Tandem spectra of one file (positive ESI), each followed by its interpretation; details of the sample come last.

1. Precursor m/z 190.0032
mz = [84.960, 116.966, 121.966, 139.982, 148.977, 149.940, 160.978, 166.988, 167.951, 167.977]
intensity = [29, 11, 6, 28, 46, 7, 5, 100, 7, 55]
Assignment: Likely inorganic or metal-containing ion. (p = 0.80). Elutes at 7 s.

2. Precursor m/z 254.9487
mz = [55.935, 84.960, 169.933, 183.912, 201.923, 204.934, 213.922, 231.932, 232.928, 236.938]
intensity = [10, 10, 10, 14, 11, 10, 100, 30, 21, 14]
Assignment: Likely inorganic or metal-containing ion. (p = 0.80). Elutes at 7 s.

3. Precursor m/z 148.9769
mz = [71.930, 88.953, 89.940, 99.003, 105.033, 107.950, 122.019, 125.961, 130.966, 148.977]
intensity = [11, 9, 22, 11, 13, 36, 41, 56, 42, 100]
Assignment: Likely inorganic or metal-containing ion. (p = 0.80). Elutes at 7 s.

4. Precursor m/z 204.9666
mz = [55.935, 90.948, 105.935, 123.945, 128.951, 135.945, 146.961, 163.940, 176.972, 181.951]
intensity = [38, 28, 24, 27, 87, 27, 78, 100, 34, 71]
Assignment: Likely inorganic or metal-containing ion. (p = 0.80). Elutes at 9 s.

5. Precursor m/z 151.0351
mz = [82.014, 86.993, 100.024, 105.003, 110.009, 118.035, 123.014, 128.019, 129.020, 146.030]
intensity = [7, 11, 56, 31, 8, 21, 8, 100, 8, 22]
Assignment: Likely magnesium adduct ion: MgC5H7N2O2+. (p = 0.79). Elutes at 13 s.

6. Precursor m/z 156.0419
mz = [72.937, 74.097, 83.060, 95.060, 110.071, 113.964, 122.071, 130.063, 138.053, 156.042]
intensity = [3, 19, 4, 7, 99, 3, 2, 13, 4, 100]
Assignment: No confident formula. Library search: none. Elutes at 14 s.

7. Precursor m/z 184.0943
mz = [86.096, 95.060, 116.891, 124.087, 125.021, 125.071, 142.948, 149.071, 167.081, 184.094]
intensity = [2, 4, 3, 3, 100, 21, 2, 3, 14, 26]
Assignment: [M+Na]+ of C7H15NO3; best candidate, uncertain: Carnitine, C[N+](C)(C)CC(O)CC(=O)O. (p = 0.66). Elutes at 15 s.
Ranked candidates: Carnitine, C[N+](C)(C)CC(O)CC(=O)O as [M+Na]+, p=66%; C[N+](C)(C)C(CO)CC(=O)[O-] as [M+Na]+ (in silico), p=3%; something else, p=31%
Peaks: 125.021 = C4H6NaO3+ loss of C3H9N; 184.094 = precursor

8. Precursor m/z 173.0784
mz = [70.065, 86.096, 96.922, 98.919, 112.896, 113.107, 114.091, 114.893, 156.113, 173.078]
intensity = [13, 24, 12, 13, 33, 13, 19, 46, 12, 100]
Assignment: Fragments with one fitting formula: 70.065 C4H8N+. Possible markers: 70.065 (proline immonium). No confident formula. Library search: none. Elutes at 17 s.

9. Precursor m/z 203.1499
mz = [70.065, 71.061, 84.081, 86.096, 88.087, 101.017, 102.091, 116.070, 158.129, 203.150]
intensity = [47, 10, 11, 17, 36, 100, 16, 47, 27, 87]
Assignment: Likely formula C8H18N4O2 ([M+H]+, ion C8H19N4O2+). Class: Carboxylic acids and derivatives. (p = 0.94). Elutes at 17 s.
Ranked candidates for C8H18N4O2 [M+H]+: Symmetric dimethylarginine, CN=C(NC)NCCCC(N)C(=O)O, p=28%; something else, p=72%
Peaks: 70.065 = C4H8N+; 71.061 = C3H7N2+; 84.081 = C5H10N+; 86.096 = C5H12N+; 88.087 = C3H10N3+; 102.091 = C5H12NO+; 116.070 = C5H10NO2+ loss of C3H9N3; 158.129 = C7H16N3O+ loss of CH3NO; 203.150 = precursor

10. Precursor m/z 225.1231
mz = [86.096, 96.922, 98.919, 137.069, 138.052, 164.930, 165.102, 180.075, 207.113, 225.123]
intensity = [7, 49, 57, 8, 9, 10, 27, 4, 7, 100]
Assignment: Ion formula probably C11H17N2O3+. Elutes at 17 s.

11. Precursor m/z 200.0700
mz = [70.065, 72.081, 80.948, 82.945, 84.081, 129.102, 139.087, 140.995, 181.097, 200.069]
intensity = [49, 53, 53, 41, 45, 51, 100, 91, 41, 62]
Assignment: Fragments with one fitting formula: 139.087 C7H11N2O+, 72.081 C4H10N+, 70.065 C4H8N+. Possible markers: 70.065 (proline immonium). No confident formula. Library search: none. Elutes at 18 s.

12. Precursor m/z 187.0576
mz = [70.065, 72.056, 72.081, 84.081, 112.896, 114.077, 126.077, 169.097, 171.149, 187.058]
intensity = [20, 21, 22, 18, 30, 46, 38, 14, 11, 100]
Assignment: Fragments with one fitting formula: 72.056 C2H6N3+. No confident formula. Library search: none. Elutes at 18 s.

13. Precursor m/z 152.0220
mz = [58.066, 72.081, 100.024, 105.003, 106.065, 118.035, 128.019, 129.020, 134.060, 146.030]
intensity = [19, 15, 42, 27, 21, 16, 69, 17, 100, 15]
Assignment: Losses from the precursor: H2S to 118.035. No confident formula. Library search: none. Elutes at 18 s.

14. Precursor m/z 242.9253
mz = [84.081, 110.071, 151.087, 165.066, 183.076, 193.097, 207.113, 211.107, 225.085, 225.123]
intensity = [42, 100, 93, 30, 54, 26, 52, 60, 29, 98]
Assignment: Likely inorganic or metal-containing ion. A better scan would help confirm this. (p = 0.78). Elutes at 19 s.

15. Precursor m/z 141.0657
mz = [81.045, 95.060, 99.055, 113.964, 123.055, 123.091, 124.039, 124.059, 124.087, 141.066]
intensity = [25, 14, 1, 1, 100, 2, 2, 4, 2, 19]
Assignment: [M+H]+ of C6H8N2O2; best candidate, uncertain: imidazole propionate, O=C(O)CCc1c[nH]cn1. (p = 0.53). Elutes at 19 s.
Ranked candidates for C6H8N2O2 [M+H]+: imidazole propionate, O=C(O)CCc1c[nH]cn1, p=53%; 2-(1,2-dihydropyrazin-2-yl)acetic acid, O=C(O)CC1C=NC=CN1, p=5%; something else, p=42%
Peaks: 81.045 = C4H5N2+ loss of C2H4O2; 95.060 = C5H7N2+ loss of CH2O2; 123.055 = C6H7N2O+ loss of H2O; 141.066 = precursor

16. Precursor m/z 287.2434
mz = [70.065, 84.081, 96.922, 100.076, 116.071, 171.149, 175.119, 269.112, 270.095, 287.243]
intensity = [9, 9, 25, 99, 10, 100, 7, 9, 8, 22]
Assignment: [M+H]+ of C14H30N4O2; best candidate, uncertain: N1,N12-Diacetylspermine, CC(=O)NCCCNCCCCNCCCNC(C)=O. (p = 0.70). Elutes at 20 s.
Ranked candidates for C14H30N4O2 [M+H]+: N1,N12-Diacetylspermine, CC(=O)NCCCNCCCCNCCCNC(C)=O, p=70%; something else, p=30%
Peaks: 70.065 = C4H8N+; 84.081 = C5H10N+; 100.076 = C5H10NO+; 116.071 = C5H10NO2+; 171.149 = C9H19N2O+; 175.119 = C6H15N4O2+; 287.243 = precursor

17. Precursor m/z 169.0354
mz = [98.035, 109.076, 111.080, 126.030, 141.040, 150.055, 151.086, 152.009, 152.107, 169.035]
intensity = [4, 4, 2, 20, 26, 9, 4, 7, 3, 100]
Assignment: [M+H]+ of C5H4N4O3; best candidate, uncertain: Uric acid, O=c1[nH]c(=O)c2[nH]c(O)nc2[nH]1. A better scan would help confirm this. (p = 0.57). Elutes at 20 s.
Ranked candidates for C5H4N4O3 [M+H]+: Uric acid, O=c1[nH]c(=O)c2[nH]c(O)nc2[nH]1, p=57%; 2,4-dihydro-1H-pyrazolo[4,3-d]pyrimidine-3,5,7-trione, O=c1[nH]c(=O)c2[nH][nH]c(=O)c2[nH]1, p=11%; 3-hydroxy-7,9-dihydropurine-2,8-dione, O=c1[nH]c2cnc(=O)n(O)c2[nH]1, p=4%; (2,4,6-trioxo-1,3-diazinan-5-yl)cyanamide, N#CNC1C(=O)NC(=O)NC1=O, p=3%; something else, p=25%
Peaks: 98.035 = C3H4N3O+ loss of C2HNO2; 126.030 = C4H4N3O2+ loss of HNCO; 141.040 = C4H5N4O2+ loss of CO; 169.035 = precursor

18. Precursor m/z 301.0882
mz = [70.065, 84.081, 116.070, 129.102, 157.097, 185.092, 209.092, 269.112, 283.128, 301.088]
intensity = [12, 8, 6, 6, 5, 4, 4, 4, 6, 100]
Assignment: Fragments with one fitting formula: 84.081 C5H10N+, 70.065 C4H8N+. Possible markers: 84.081 (lysine or pipecolate immonium), 70.065 (proline immonium). No confident formula. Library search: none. Elutes at 21 s.

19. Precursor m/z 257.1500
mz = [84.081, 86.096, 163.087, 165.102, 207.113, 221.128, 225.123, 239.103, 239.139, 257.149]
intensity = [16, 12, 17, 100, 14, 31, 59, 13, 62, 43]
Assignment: Likely formula C12H20N2O4 ([M+H]+, ion C12H21N2O4+). (p = 0.84). Elutes at 21 s.
Peaks: 84.081 = C5H10N+; 86.096 = C5H12N+; 163.087 = C9H11N2O+ loss of C3H10O3; 165.102 = C9H13N2O+ loss of C3H8O3; 207.113 = C11H15N2O2+ loss of CH6O2; 221.128 = C12H17N2O2+ loss of 2 H2O; 225.123 = C11H17N2O3+ loss of CH4O; 239.139 = C12H19N2O3+ loss of H2O; 257.149 = precursor

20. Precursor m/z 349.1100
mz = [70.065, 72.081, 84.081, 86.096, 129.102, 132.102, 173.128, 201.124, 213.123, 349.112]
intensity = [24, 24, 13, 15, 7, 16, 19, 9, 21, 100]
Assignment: Fragments with one fitting formula: 132.102 C6H14NO2+, 129.102 C6H13N2O+, 86.096 C5H12N+, 84.081 C5H10N+, 72.081 C4H10N+, 70.065 C4H8N+. Possible markers: 86.096 (leucine or isoleucine immonium), 84.081 (lysine or pipecolate immonium), 70.065 (proline immonium). No confident formula. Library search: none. Elutes at 21 s.

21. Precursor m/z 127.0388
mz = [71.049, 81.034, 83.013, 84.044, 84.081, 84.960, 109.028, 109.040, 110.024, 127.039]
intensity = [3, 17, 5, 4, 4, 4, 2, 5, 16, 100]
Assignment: Losses from the precursor: H2O to 109.028, CH2O2 to 81.034. Fragments with one fitting formula: 109.028 C6H5O2+, 83.013 C4H3O2+, 81.034 C5H5O+, 71.049 C4H7O+. No confident formula. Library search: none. Elutes at 23 s.

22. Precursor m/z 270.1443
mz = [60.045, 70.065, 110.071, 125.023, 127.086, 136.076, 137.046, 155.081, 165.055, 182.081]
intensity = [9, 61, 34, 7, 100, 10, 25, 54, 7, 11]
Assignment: [M+H]+ of C12H19N3O4; probably Gly-Pro-Pro, NCC(=O)N1CCCC1C(=O)N1CCCC1C(=O)O or a near isomer. (p = 0.76). Elutes at 23 s.
Ranked candidates for C12H19N3O4 [M+H]+: Gly-Pro-Pro, NCC(=O)N1CCCC1C(=O)N1CCCC1C(=O)O, p=76%; something else, p=24%
Peaks: 60.045 = C2H6NO+; 70.065 = C4H8N+; 110.071 = C5H8N3+; 125.023 = C6H5O3+; 127.086 = C6H11N2O+; 136.076 = C8H10NO+; 155.081 = C7H11N2O2+; 165.055 = C9H9O3+; 182.081 = C9H12NO3+ loss of C3H8N2O

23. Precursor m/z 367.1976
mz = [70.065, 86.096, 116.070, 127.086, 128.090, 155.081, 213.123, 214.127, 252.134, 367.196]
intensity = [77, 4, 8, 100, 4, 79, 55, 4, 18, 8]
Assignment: [M+H]+ of C17H26N4O5; a weak lead is NCC(=O)N1CCCC1C(=O)N1CCCC1C(=O)N1CCCC1C(=O)O or something close to it. (p = 0.65). Elutes at 23 s.
Ranked candidates for C17H26N4O5 [M+H]+: NCC(=O)N1CCCC1C(=O)N1CCCC1C(=O)N1CCCC1C(=O)O, p=65%; something else, p=35%
Peaks: 70.065 = C4H8N+; 86.096 = C5H12N+; 116.070 = C5H10NO2+; 127.086 = C6H11N2O+; 155.081 = C7H11N2O2+; 213.123 = C10H17N2O3+; 252.134 = C12H18N3O3+; 367.196 = precursor

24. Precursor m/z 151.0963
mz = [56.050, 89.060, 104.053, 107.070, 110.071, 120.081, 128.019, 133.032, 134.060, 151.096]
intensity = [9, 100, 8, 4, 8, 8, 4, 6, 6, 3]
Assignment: Likely formula C6H14O4 ([M+H]+, ion C6H15O4+). A better scan would help confirm this. (p = 0.92). Elutes at 24 s.
Ranked candidates for C6H14O4 [M+H]+: Triethylene glycol, OCCOCCOCCO, p=47%; something else, p=53%
Peaks: 89.060 = C4H9O2+ loss of C2H6O2; 151.096 = precursor

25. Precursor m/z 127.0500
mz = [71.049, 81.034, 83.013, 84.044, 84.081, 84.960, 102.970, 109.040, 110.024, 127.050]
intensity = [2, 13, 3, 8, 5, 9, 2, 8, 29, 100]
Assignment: [M+H]+ of C5H6N2O2; best candidate, uncertain: Thymine, Cc1cnc(O)nc1O. (p = 0.64). Elutes at 25 s.
Ranked candidates for C5H6N2O2 [M+H]+: Thymine, Cc1cnc(O)nc1O, p=64%; something else, p=36%
Peaks: 71.049 = C4H7O+ loss of CN2O; 83.013 = C4H3O2+ loss of CH4N2; 84.044 = C4H6NO+ loss of HNCO; 109.040 = C5H5N2O+ loss of H2O; 110.024 = C5H4NO2+ loss of NH3; 127.050 = precursor

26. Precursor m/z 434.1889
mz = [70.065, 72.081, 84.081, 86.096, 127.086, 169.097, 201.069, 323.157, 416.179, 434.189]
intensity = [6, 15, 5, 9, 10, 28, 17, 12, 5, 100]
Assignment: Likely formula C17H31N5O4S2 ([M+H]+, ion C17H32N5O4S2+). Class: Carboxylic acids and derivatives. (p = 0.85). Elutes at 26 s.
Peaks: 70.065 = C4H8N+; 72.081 = C4H10N+; 84.081 = C5H10N+; 86.096 = C5H12N+; 127.086 = C6H11N2O+; 169.097 = C8H13N2O2+; 323.157 = C12H27N4O2S2+; 416.179 = C17H30N5O3S2+ loss of H2O; 434.189 = precursor

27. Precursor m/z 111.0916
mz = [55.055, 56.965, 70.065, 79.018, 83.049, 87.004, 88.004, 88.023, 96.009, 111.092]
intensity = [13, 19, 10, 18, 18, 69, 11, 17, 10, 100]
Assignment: Ion formula probably C6H11N2+. Much of the strong signal is not assigned to this ion. Elutes at 26 s.

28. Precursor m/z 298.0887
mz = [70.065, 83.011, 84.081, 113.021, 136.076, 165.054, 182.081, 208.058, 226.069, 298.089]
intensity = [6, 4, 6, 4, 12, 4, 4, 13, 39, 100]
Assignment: Likely formula C11H17NO7 ([M+Na]+, ion C11H17NNaO7+). (p = 0.90). Elutes at 27 s.
Ranked candidates for C11H17NO7 [M+Na]+: CC(O)=NC1C2OCC(O2)C(O)C1OC(C)C(=O)O, p=48%; CC(=O)NC1C2COC(O2)C(O)C1OC(C)C(=O)O, p=5%; something else, p=47%
Peaks: 70.065 = C4H8N+; 83.011 = C2H4NaO2+; 84.081 = C5H10N+; 113.021 = C3H6NaO3+; 136.076 = C8H10NO+; 165.054 = C9H9O3+; 182.081 = C9H12NO3+; 208.058 = C8H11NNaO4+ loss of C3H6O3; 226.069 = C8H13NNaO5+ loss of C3H4O2; 298.089 = precursor

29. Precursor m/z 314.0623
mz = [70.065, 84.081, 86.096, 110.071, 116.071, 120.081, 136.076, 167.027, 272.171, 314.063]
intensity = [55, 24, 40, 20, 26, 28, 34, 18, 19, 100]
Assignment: Ranked ion formulas (unconfirmed): C12H16N3O3S2+ 0.57. Top candidate: [M+H]+ of C12H15N3O3S2. Assuming C12H16N3O3S2+: assigned ions: 167.027 C7H7N2OS+, 136.076 C8H10NO+, 120.081 C8H10N+, 116.071 C5H10NO2+, 110.071 C5H8N3+, 86.096 C5H12N+, 84.081 C5H10N+, 70.065 C4H8N+. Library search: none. Elutes at 28 s.

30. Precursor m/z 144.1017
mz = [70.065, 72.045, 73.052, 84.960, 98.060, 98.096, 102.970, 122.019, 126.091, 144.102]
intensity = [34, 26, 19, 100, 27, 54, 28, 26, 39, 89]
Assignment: The ion is C7H14NO2+. (p = 0.99). Elutes at 28 s.
Peaks: 70.065 = C4H8N+ loss of C3H6O2; 72.045 = C3H6NO+ loss of C4H8O; 98.060 = C5H8NO+ loss of C2H6O; 98.096 = C6H12N+ loss of CH2O2; 126.091 = C7H12NO+ loss of H2O; 144.102 = precursor

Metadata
Organism: Homo sapiens
Mass spectrometer: Q Exactive
Preparation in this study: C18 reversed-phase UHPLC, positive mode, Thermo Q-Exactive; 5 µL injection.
Time: 16:00
Method: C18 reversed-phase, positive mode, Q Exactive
Title: SEED - - part 1 Jan 2018
